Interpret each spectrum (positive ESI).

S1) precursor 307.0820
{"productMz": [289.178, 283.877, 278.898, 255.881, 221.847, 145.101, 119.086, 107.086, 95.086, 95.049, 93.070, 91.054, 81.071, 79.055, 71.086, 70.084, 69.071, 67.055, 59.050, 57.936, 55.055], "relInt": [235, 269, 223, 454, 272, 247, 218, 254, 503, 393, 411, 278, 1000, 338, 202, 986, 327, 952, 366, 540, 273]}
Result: Best ion formula, uncertain: C16H11N4O3+. The call may need more than this one scan. Retention time: 353 s.

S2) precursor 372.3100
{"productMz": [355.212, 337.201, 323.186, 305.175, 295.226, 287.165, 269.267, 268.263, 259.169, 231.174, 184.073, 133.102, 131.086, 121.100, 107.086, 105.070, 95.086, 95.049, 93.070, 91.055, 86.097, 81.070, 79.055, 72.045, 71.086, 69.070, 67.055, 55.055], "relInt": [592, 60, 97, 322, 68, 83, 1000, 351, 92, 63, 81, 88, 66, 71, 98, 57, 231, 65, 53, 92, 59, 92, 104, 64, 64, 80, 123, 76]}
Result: Composition C21H42NO4+; not identified further. This scan alone may not settle the call. Retention time: 353 s.

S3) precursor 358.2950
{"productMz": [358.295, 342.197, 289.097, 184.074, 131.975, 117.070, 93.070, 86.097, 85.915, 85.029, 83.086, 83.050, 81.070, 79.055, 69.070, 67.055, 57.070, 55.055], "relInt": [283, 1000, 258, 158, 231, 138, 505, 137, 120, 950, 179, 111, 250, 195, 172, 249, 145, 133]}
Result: Composition C20H40NO4+; not identified further. Likely class: Fatty Acyls. This scan alone may not settle the call. Estimated probability 0.93. Retention time: 353 s.
Peak formulas, by exact mass: 55.055 C4H7+; 57.070 C4H9+; 67.055 C5H7+; 69.070 C5H9+; 79.055 C6H7+; 81.070 C6H9+; 83.050 C5H7O+; 83.086 C6H11+; 85.029 C4H5O2+; 86.097 C5H12N+; 93.070 C7H9+; 117.070 C9H9+; 358.295 C20H40NO4+ (precursor)

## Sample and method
Organism or sample type: Papio
Acquired on: Q Exactive
Preparation in this study: Baboon blood extracts; polar-C18 column, 12.5 min run, positive mode PRM on Q Exactive Plus.
Sample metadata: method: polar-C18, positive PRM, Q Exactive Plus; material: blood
Dataset: Massive UTEP BB Pos PRM 04192019
